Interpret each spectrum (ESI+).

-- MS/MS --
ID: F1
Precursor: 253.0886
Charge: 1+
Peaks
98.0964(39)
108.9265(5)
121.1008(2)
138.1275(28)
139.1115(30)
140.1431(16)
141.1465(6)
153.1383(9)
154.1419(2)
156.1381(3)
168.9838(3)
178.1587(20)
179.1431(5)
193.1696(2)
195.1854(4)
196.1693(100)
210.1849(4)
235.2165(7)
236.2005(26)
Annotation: Fragments with one fitting formula: 139.1115 C9H15O+. No formula scored well. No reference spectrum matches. Eluted at 44.2 min.

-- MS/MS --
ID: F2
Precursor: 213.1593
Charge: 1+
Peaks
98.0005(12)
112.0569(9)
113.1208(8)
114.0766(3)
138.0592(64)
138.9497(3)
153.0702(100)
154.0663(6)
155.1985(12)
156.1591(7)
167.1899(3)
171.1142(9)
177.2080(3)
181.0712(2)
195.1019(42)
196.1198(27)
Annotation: Ion formula C11H21N2O2+; adduct and structure open. A better scan would help confirm this. Some main peaks are unassigned, so the spectrum may be mixed. Eluted at 44.3 min.

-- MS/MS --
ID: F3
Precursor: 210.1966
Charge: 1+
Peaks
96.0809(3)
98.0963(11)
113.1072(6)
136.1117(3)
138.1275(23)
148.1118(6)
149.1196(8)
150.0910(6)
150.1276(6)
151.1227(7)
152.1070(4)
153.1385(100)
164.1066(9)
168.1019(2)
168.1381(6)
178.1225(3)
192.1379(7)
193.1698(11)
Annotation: Likely formula C12H23N3 ([M+H]+, ion C12H24N3+). Eluted at 44.4 min.
Peak assignments: 98.0963 C6H12N+; 113.1072 C6H13N2+ (C6H11N lost); 138.1275 C9H16N+ (C3H8N2 lost); 150.1276 C10H16N+ (C2H8N2 lost); 151.1227 C9H15N2+ (C3H9N lost); 153.1385 C9H17N2+ (C3H7N lost); 193.1698 C12H21N2+ (NH3 lost)

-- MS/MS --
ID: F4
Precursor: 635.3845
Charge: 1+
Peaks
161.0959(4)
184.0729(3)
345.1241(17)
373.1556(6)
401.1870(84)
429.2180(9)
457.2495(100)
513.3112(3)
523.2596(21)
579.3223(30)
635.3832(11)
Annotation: Neutral losses: C4H8 to 579.3223. Formula candidates: C29H55N4O11+ (score 0.09, explains 98%). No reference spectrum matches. Eluted at 44.6 min.

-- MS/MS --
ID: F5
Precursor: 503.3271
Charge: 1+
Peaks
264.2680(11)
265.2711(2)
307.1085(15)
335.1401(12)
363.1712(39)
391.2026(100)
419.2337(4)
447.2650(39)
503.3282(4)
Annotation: Tentatively bis(2,4-ditert-butylphenyl) ethyl phosphate, CCOP(=O)(Oc1ccc(C(C)(C)C)cc1C(C)(C)C)Oc1ccc(C(C)(C)C)cc1C(C)(C)C or a related isomer (C30H47O4P, [M+H]+). Class: Organic phosphoric acids and derivatives. Eluted at 44.8 min.
Peak assignments: 307.1085 C16H20O4P+; 335.1401 C18H24O4P+; 363.1712 C20H28O4P+; 391.2026 C22H32O4P+; 447.2650 C26H40O4P+ (C4H8 lost); 503.3282 C30H48O4P+ precursor
Structure candidates for C30H47O4P [M+H]+, most likely first: bis(2,4-ditert-butylphenyl) ethyl phosphate, CCOP(=O)(Oc1ccc(C(C)(C)C)cc1C(C)(C)C)Oc1ccc(C(C)(C)C)cc1C(C)(C)C, p=0.38; not listed, p=0.62

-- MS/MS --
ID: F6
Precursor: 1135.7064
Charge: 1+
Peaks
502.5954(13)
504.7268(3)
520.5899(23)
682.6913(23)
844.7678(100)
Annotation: Ion formula probably C57H103N2O20+. A better scan would help confirm this. Eluted at 44.9 min.

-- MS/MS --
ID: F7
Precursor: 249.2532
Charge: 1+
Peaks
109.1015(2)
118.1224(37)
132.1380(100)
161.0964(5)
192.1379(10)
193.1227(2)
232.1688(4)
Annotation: Fragments with one fitting formula: 132.1380 C7H18NO+, 118.1224 C6H16NO+. No formula scored well. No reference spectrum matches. Eluted at 45.0 min.

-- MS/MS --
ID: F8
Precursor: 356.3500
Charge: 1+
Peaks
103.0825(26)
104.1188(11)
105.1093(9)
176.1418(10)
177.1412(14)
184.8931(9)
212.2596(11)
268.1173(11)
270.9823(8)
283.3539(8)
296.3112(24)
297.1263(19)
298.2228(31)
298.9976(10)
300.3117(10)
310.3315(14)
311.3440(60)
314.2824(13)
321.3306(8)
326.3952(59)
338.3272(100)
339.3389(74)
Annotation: Ion formula C22H46NO2+; adduct and structure open. A better scan would help confirm this. Some main peaks are unassigned, so the spectrum may be mixed. Eluted at 45.1 min.

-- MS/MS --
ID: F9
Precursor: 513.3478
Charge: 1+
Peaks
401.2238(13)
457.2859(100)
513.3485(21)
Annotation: Ion formula probably C32H50O3P+. Eluted at 45.1 min.
Peak assignments: 401.2238 C24H34O3P+; 457.2859 C28H42O3P+ (C4H8 lost); 513.3485 C32H50O3P+ precursor
Structure candidates for C32H49O3P [M+H]+, most likely first: CC(C)COp1oc2c(C(C)(C)C)cc(C(C)(C)C)cc2c2cc(C(C)(C)C)cc(C(C)(C)C)c2o1, p=0.12; CCCCOp1oc2c(C(C)(C)C)cc(C(C)(C)C)cc2c2cc(C(C)(C)C)cc(C(C)(C)C)c2o1 (in silico), p=0.08; CC(C)COp1oc2c(CC(C)C)cc(CC(C)C)cc2c2cc(CC(C)C)cc(CC(C)C)c2o1, p=0.04; not listed, p=0.76

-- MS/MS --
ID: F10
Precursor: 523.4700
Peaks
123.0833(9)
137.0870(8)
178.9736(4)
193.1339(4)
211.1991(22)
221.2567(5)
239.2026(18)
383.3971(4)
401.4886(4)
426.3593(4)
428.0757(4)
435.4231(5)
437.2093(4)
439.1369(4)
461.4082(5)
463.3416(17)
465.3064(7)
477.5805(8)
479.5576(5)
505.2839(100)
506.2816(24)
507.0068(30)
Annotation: Ion formula C33H63O4+; adduct and structure open. A better scan would help confirm this. Some main peaks are unassigned, so the spectrum may be mixed. Eluted at 45.2 min.

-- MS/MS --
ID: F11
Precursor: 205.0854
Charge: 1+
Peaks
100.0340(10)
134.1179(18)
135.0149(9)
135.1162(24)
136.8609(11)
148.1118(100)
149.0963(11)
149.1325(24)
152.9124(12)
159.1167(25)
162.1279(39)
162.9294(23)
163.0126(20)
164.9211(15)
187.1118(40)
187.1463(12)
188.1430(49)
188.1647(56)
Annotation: Fragments with one fitting formula: 149.0963 C10H13O+. No formula scored well. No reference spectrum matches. Eluted at 45.3 min.

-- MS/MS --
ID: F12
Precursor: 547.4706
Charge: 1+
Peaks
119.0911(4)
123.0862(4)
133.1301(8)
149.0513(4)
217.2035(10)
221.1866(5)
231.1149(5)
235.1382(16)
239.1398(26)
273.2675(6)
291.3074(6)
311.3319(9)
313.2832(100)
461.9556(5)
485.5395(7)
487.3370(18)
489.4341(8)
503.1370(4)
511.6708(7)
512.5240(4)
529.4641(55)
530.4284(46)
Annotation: Ion formula C35H63O4+; adduct and structure open. A better scan would help confirm this. Some main peaks are unassigned, so the spectrum may be mixed. Eluted at 45.3 min.

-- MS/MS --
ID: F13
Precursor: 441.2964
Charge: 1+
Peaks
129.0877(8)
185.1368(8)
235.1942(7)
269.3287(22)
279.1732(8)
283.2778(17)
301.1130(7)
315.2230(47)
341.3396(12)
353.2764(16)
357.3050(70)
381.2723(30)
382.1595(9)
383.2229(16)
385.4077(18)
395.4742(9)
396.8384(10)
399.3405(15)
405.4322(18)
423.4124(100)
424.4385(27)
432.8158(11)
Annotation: Ion formula probably C26H42NaO4+. This ion alone may not settle the call. Eluted at 45.4 min.

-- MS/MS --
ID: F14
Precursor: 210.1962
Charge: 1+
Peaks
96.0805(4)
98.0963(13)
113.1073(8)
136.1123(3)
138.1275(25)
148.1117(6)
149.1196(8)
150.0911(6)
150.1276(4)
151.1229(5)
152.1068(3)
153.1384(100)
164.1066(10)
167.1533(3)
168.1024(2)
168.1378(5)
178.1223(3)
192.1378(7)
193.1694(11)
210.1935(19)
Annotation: Likely formula C12H23N3 ([M+H]+, ion C12H24N3+). Eluted at 45.5 min.
Peak assignments: 98.0963 C6H12N+; 113.1073 C6H13N2+ (C6H11N lost); 138.1275 C9H16N+ (C3H8N2 lost); 151.1229 C9H15N2+ (C3H9N lost); 153.1384 C9H17N2+ (C3H7N lost); 193.1694 C12H21N2+ (NH3 lost)

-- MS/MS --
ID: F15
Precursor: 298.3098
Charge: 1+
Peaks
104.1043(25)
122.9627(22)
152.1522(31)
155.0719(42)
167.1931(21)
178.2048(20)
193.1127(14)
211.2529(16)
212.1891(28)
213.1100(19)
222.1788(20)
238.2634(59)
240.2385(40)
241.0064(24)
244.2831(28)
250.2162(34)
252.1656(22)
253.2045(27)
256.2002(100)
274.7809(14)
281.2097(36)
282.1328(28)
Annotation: Ion formula probably C19H40NO+. Some main peaks are unassigned, so the spectrum may be mixed. Eluted at 45.6 min.

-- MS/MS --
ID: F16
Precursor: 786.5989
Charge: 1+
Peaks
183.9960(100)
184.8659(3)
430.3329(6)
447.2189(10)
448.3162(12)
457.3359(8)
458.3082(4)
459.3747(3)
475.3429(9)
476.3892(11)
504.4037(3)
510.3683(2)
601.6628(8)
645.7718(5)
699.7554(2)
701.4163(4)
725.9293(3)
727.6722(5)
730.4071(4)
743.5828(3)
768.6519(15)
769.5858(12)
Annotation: Ion formula probably C44H85NO8P+. Eluted at 45.6 min.

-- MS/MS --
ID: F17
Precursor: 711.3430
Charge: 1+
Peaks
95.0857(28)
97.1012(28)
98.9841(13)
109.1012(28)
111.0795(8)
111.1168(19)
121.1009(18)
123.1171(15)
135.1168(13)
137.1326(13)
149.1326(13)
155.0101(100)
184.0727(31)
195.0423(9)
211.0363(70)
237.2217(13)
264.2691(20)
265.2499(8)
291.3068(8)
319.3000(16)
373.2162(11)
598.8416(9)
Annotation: Fragments with one fitting formula: 149.1326 C11H17+, 137.1326 C10H17+, 135.1168 C10H15+, 123.1171 C9H15+, 121.1009 C9H13+, 111.1168 C8H15+, 109.1012 C8H13+, 97.1012 C7H13+, 95.0857 C7H11+. Formula candidates: C36H52N2NaO11+ (score 0.11, explains 90%). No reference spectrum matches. Eluted at 45.7 min.

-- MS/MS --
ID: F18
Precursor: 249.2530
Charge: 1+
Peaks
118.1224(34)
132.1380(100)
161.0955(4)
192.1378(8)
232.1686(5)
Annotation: Fragments with one fitting formula: 132.1380 C7H18NO+, 118.1224 C6H16NO+. No formula scored well. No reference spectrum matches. Eluted at 46.2 min.

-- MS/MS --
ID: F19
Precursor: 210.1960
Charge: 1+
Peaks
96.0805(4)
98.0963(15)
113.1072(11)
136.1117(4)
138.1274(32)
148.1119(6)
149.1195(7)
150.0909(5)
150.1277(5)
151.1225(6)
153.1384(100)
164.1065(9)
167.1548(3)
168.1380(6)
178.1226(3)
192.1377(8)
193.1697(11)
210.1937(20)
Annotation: Likely formula C12H23N3 ([M+H]+, ion C12H24N3+). Eluted at 46.6 min.
Peak assignments: 98.0963 C6H12N+; 113.1072 C6H13N2+ (C6H11N lost); 138.1274 C9H16N+ (C3H8N2 lost); 150.1277 C10H16N+ (C2H8N2 lost); 151.1225 C9H15N2+ (C3H9N lost); 153.1384 C9H17N2+ (C3H7N lost); 193.1697 C12H21N2+ (NH3 lost); 210.1937 C12H24N3+ precursor

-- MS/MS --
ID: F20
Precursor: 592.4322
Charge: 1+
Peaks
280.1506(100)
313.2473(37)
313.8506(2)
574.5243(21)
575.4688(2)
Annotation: Ion formula C31H63NO7P+; adduct and structure open. A better scan would help confirm this. Eluted at 47.0 min.

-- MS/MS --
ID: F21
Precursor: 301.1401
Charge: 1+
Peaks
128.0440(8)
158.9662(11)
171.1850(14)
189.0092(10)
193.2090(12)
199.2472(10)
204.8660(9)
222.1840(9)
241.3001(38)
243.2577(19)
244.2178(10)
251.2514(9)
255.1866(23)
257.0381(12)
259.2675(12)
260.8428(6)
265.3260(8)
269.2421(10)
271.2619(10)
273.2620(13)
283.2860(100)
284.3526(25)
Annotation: Ion formula probably C16H22NaO4+. Some main peaks are unassigned, so the spectrum may be mixed. Eluted at 47.1 min.

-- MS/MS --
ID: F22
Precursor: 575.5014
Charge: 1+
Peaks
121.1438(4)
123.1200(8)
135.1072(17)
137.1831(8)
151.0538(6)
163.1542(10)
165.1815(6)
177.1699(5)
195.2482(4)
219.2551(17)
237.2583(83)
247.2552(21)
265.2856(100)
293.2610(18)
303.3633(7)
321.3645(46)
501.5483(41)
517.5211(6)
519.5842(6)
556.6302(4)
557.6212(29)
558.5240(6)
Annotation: Ion formula probably C37H67O4+. Some main peaks are unassigned, so the spectrum may be mixed. Eluted at 47.2 min.

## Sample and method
Species: Homo sapiens
Acquired on: LTQ Orbitrap Velos
Preparation in this study: MPLEx chloroform/methanol extraction; lipid (organic) phase analysed by LC-MS/MS on LTQ Orbitrap Velos, positive mode, HSS T3 column.
Time: 0 h
Treatment: icMERS-CoV infection
Extract: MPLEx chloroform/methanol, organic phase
Material: primary human airway epithelial cells
Method: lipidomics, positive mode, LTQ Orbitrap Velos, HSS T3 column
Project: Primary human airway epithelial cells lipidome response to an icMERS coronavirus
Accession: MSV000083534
